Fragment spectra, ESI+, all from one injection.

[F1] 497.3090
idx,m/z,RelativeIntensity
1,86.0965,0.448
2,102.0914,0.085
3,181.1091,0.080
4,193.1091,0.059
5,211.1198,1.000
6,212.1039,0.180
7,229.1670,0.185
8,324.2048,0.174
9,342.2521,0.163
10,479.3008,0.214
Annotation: Fragments: 211.1198 C9H15N4O2+, 181.1091 C8H13N4O+, 102.0914 C5H12NO+, 86.0965 C5H12N+. Tentative composition C23H41N6O6+. Retention time: 290 s.

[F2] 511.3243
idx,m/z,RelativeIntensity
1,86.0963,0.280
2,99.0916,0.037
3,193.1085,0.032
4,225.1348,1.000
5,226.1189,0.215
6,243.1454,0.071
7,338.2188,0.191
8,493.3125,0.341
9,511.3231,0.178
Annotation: Mass differences fit H2O to 493.3125. Assigned ions: 493.3125 C24H41N6O5+, 225.1348 C10H17N4O2+, 86.0963 C5H12N+. Tentative composition C24H43N6O6+. Likely class: Carboxylic acids and derivatives. Retention time: 292 s.

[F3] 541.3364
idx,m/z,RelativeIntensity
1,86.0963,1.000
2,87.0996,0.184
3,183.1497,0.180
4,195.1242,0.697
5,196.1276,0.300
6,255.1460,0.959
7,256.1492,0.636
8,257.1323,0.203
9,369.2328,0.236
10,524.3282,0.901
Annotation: Low-mass fragments fit 86.0963 C5H12N+. Often a marker: 86.0963 (leucine or isoleucine immonium); isomers are possible. Retention time: 293 s.

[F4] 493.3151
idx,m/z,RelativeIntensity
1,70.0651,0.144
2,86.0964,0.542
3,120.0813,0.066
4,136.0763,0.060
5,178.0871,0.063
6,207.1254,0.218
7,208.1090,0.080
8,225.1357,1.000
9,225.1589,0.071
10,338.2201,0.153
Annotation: Tentative composition C24H41N6O5+. Another ion of the same compound would help confirm this. Retention time: 293 s.

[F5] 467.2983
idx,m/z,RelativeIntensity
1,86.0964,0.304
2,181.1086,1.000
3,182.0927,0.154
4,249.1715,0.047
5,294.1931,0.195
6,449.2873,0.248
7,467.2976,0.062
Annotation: Mass differences fit H2O to 449.2873. Main product ions: 181.1086 C8H13N4O+, 86.0964 C5H12N+. Tentative composition C22H39N6O5+. Retention time: 293 s.

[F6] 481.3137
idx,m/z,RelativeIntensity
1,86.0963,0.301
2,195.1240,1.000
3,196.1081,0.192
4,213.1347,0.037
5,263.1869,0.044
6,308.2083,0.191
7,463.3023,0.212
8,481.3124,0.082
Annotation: Mass differences fit H2O to 463.3023. Tentative composition C23H41N6O5+. Another ion of the same compound would help confirm this. Retention time: 294 s.

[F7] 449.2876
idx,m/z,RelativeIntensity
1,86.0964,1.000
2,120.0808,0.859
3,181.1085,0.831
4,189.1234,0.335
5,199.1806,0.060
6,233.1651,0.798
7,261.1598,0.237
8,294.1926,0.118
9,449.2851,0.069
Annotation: [M+Na]+ of C20H38N6O4; a weak lead is leupeptin, CC(=O)NC(CC(C)C)C(=O)NC(CC(C)C)C(=O)NC(C=O)CCCNC(=N)N or something close to it. Another ion of the same compound would help confirm this. Retention time: 294 s.

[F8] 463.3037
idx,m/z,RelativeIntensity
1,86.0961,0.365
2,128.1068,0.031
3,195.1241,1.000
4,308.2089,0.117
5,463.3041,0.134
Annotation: Peaks explained: 308.2089 C15H26N5O2+, 195.1241 C9H15N4O+, 86.0961 C5H12N+. Tentative composition C23H39N6O4+. Retention time: 294 s.

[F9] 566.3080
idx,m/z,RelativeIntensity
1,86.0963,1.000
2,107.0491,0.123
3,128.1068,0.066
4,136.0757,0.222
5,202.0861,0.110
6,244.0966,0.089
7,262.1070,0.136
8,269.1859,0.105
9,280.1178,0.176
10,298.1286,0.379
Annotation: Fragment formulas: 298.1286 C14H20NO6+, 280.1178 C14H18NO5+, 136.0757 C8H10NO+, 86.0963 C5H12N+. Tentative composition C28H44N3O9+. Retention time: 295 s.

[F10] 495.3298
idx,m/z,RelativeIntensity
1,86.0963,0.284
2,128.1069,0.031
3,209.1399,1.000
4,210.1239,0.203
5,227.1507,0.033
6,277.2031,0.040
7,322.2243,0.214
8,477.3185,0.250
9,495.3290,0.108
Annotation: Mass differences fit H2O to 477.3185. Assigned ions: 477.3185 C24H41N6O4+, 209.1399 C10H17N4O+, 86.0963 C5H12N+. Tentative composition C24H43N6O5+. Likely class: Carboxylic acids and derivatives. Retention time: 296 s.

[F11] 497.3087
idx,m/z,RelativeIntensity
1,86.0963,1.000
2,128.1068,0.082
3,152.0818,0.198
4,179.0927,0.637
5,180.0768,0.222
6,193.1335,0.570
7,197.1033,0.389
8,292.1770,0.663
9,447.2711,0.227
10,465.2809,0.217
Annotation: Mass differences fit CH4O to 465.2809. Tentative composition C23H41N6O6+. A better scan would help confirm this. Retention time: 296 s.

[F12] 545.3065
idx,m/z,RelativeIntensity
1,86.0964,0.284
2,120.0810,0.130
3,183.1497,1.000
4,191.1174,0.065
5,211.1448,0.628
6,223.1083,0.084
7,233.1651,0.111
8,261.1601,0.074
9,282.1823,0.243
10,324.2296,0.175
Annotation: Low-mass fragments fit 120.0810 C8H10N+, 86.0964 C5H12N+. Often a marker: 86.0964 (leucine or isoleucine immonium); isomers are possible. Retention time: 297 s.

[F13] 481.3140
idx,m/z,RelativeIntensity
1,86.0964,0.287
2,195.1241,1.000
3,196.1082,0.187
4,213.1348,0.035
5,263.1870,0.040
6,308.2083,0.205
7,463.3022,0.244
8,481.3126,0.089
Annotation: Mass differences fit H2O to 463.3022. Ion C23H41N6O5+, likely [M+H]+ of C23H40N6O5; structure open. Another ion of the same compound would help confirm this. Retention time: 297 s.

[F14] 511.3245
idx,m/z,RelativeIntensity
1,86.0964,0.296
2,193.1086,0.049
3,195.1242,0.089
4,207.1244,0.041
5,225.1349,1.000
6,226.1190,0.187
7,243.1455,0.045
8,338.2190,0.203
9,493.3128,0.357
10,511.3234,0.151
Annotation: Mass differences fit H2O to 493.3128. Fragment formulas: 493.3128 C24H41N6O5+, 338.2190 C16H28N5O3+, 226.1190 C10H16N3O3+, 225.1349 C10H17N4O2+, 195.1242 C9H15N4O+, 86.0964 C5H12N+. Tentative composition C24H43N6O6+. Likely class: Carboxylic acids and derivatives. Retention time: 298 s.

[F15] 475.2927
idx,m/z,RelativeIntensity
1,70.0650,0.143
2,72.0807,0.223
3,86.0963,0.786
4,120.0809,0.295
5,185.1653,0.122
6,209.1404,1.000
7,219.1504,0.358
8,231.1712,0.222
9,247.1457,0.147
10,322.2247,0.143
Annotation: Main product ions: 231.1712 C11H23N2O3+, 209.1404 C10H17N4O+, 120.0809 C8H10N+, 86.0963 C5H12N+, 72.0807 C4H10N+, 70.0650 C4H8N+. Tentative composition C25H39N4O5+. Retention time: 299 s.

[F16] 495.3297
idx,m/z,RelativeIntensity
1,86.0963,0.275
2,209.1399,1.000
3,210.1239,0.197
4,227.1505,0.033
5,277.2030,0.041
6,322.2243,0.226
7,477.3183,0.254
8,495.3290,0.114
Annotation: Mass differences fit H2O to 477.3183. Fragments: 477.3183 C24H41N6O4+, 322.2243 C16H28N5O2+, 277.2030 C15H25N4O+, 210.1239 C10H16N3O2+, 209.1399 C10H17N4O+, 86.0963 C5H12N+. Tentative composition C24H43N6O5+. Likely class: Carboxylic acids and derivatives. Retention time: 299 s.

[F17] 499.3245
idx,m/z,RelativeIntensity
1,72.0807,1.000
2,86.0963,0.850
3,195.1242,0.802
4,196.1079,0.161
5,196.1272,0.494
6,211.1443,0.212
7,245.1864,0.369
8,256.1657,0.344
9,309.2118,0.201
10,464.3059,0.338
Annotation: Low-mass fragments fit 86.0963 C5H12N+, 72.0807 C4H10N+. Often a marker: 86.0963 (leucine or isoleucine immonium); isomers are possible. Retention time: 300 s.

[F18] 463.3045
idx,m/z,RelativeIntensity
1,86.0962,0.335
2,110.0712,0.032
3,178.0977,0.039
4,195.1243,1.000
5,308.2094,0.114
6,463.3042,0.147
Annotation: Peaks explained: 195.1243 C9H15N4O+, 86.0962 C5H12N+. Tentative composition C23H39N6O4+. Retention time: 300 s.

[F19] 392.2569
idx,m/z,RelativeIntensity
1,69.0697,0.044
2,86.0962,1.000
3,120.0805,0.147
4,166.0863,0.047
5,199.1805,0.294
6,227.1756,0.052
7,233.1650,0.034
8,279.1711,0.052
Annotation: Fragment formulas: 199.1805 C11H23N2O+, 120.0805 C8H10N+, 86.0962 C5H12N+. [M+H]+ of C21H33N3O4; a weak lead is Leu-Leu-Phe, CC(C)CC(N)C(=O)NC(CC(C)C)C(=O)NC(Cc1ccccc1)C(=O)O or something close to it. Likely class: Polypeptides. Retention time: 300 s.
Ranked candidates for C21H33N3O4 [M+H]+: Leu-Leu-Phe, CC(C)CC(N)C(=O)NC(CC(C)C)C(=O)NC(Cc1ccccc1)C(=O)O 0.21 | Ile-Leu-Phe, CCC(C)C(N)C(=O)NC(CC(C)C)C(=O)NC(Cc1ccccc1)C(=O)O 0.05 | Leu-Ile-Phe, CCC(C)C(NC(=O)C(N)CC(C)C)C(=O)NC(Cc1ccccc1)C(=O)O 0.05 | Ile-Ile-Phe, CCC(C)C(N)C(=O)NC(C(=O)NC(Cc1ccccc1)C(=O)O)C(C)CC 0.04 | other 0.65

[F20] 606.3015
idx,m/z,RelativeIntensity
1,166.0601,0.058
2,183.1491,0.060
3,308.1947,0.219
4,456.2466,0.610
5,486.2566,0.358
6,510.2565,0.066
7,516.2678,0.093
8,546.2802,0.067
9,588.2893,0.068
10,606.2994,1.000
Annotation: Mass differences fit H2O to 588.2893, C2H4O2 to 546.2802. Retention time: 301 s.

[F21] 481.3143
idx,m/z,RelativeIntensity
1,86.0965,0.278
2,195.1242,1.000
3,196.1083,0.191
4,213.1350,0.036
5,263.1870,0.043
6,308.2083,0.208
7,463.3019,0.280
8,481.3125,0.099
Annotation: Mass differences fit H2O to 463.3019. Ion C23H41N6O5+, likely [M+H]+ of C23H40N6O5; structure open. Another ion of the same compound would help confirm this. Retention time: 301 s.

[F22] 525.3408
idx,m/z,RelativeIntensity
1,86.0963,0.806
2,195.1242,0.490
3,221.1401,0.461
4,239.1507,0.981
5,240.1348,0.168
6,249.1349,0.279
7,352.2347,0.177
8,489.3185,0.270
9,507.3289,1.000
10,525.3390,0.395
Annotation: Mass differences fit H2O to 507.3289, 2 H2O to 489.3185. Tentative composition C25H45N6O6+. Retention time: 302 s.

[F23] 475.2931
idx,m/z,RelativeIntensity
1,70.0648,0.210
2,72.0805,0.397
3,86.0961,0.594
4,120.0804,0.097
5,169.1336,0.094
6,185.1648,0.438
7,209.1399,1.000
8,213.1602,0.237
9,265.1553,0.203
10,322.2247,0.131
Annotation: Main product ions: 209.1399 C10H17N4O+, 86.0961 C5H12N+. Tentative composition C25H39N4O5+. Retention time: 302 s.

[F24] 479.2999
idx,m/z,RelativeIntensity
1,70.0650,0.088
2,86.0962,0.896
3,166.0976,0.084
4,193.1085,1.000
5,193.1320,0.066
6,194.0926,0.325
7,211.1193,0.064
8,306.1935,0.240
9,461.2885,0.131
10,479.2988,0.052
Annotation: Mass differences fit H2O to 461.2885. Low-mass fragments fit 166.0976 C8H12N3O+, 86.0962 C5H12N+, 70.0650 C4H8N+. Often a marker: 86.0962 (leucine or isoleucine immonium); isomers are possible. Retention time: 303 s.

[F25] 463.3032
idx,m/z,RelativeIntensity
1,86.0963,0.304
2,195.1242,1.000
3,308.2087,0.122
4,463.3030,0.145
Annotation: [M+Na]+ of C21H40N6O4; a weak lead is Leupeptin Pr-LL, CCC(=O)NC(CC(C)C)C(=O)NC(CC(C)C)C(=O)NC(C=O)CCCNC(=N)N or something close to it. Likely class: Carboxylic acids and derivatives. Another ion of the same compound would help confirm this. Retention time: 305 s.

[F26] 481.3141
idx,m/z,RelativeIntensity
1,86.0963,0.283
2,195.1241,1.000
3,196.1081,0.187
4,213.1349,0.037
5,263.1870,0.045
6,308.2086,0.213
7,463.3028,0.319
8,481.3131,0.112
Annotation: Mass differences fit H2O to 463.3028. Tentative composition C23H41N6O5+. Another ion of the same compound would help confirm this. Retention time: 305 s.

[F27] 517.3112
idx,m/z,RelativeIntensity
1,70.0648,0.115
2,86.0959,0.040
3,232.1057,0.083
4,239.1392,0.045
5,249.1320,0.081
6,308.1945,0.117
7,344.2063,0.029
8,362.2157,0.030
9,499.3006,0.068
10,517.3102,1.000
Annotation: Mass differences fit H2O to 499.3006. Tentative composition C24H42N6NaO5+. Another ion of the same compound would help confirm this. Retention time: 307 s.

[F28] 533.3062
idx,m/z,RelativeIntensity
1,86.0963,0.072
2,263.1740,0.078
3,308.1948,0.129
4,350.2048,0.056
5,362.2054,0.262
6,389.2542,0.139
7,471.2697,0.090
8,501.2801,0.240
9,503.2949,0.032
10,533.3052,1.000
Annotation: Mass differences fit CH2O to 503.2949, CH4O to 501.2801. Low-mass fragments fit 86.0963 C5H12N+. Often a marker: 86.0963 (leucine or isoleucine immonium); isomers are possible. Retention time: 307 s.

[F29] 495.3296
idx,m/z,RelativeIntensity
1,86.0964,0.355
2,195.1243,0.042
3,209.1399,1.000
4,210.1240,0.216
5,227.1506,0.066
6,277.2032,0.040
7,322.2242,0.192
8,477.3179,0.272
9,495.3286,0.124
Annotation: Mass differences fit H2O to 477.3179. Fragment formulas: 477.3179 C24H41N6O4+, 210.1240 C10H16N3O2+, 209.1399 C10H17N4O+, 86.0964 C5H12N+. Tentative composition C24H43N6O5+. Likely class: Carboxylic acids and derivatives. Retention time: 313 s.

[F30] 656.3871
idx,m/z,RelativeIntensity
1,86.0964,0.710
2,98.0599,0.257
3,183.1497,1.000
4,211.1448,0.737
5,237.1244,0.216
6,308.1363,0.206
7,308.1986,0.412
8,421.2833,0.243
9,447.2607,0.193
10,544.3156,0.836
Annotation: Low-mass fragments fit 98.0599 C5H8NO+, 86.0964 C5H12N+. Often a marker: 86.0964 (leucine or isoleucine immonium); isomers are possible. Retention time: 316 s.

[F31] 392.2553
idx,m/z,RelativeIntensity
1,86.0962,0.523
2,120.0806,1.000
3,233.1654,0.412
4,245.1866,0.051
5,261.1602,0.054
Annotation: Fragments: 233.1654 C14H21N2O+, 120.0806 C8H10N+, 86.0962 C5H12N+. [M+H]+ of C21H33N3O4; a weak lead is Phe-Leu-Ile, CCC(C)C(NC(=O)C(CC(C)C)NC(=O)C(N)Cc1ccccc1)C(=O)O or something close to it. Likely class: Polypeptides. Retention time: 316 s.

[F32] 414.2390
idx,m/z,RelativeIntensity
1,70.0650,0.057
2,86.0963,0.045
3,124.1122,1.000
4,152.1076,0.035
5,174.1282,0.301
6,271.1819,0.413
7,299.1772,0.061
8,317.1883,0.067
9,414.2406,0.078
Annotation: [M+Na]+ of C21H33N3O4; a weak lead is Phe-Leu-Ile, CCC(C)C(NC(=O)C(CC(C)C)NC(=O)C(N)Cc1ccccc1)C(=O)O or something close to it. Likely class: Polypeptides. Another ion of the same compound would help confirm this. Retention time: 317 s.

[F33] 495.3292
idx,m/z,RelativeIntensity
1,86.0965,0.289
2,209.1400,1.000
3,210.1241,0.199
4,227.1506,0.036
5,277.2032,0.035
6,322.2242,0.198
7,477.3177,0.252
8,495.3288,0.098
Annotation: Mass differences fit H2O to 477.3177. Peaks explained: 477.3177 C24H41N6O4+, 322.2242 C16H28N5O2+, 210.1241 C10H16N3O2+, 209.1400 C10H17N4O+, 86.0965 C5H12N+. Tentative composition C24H43N6O5+. Likely class: Carboxylic acids and derivatives. Retention time: 317 s.

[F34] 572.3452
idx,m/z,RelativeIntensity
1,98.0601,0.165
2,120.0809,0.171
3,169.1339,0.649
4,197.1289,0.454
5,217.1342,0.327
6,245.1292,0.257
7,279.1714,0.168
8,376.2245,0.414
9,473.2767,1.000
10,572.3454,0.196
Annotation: Main product ions: 473.2767 C25H37N4O5+, 245.1292 C14H17N2O2+, 217.1342 C13H17N2O+, 197.1289 C10H17N2O2+, 169.1339 C9H17N2O+, 120.0809 C8H10N+. [M+H]+ of C30H45N5O6; a weak lead is CC(C)CC(NC(=O)C(Cc1ccccc1)NC(=O)C1CCCN1C(=O)C1CCCN1C(=O)C(N)C(C)C)C(=O)O or something close to it. Likely class: Polypeptides. Retention time: 318 s.
Ranked candidates for C30H45N5O6 [M+H]+: CC(C)CC(NC(=O)C(Cc1ccccc1)NC(=O)C1CCCN1C(=O)C1CCCN1C(=O)C(N)C(C)C)C(=O)O 0.57 | CCC(C)C(NC(=O)C(Cc1ccccc1)NC(=O)C1CCCN1C(=O)C1CCCN1C(=O)C(N)C(C)C)C(=O)O (in silico) 0.05 | other 0.38

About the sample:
Organism: Burkholderia
Mass spectrometer: Orbitrap ID-X
Study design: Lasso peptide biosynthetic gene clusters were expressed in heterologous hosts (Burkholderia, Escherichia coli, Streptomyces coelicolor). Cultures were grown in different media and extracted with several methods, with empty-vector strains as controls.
Method: Orbitrap ID-X LC-MS/MS
Extract: butanol
Medium: M20
Title: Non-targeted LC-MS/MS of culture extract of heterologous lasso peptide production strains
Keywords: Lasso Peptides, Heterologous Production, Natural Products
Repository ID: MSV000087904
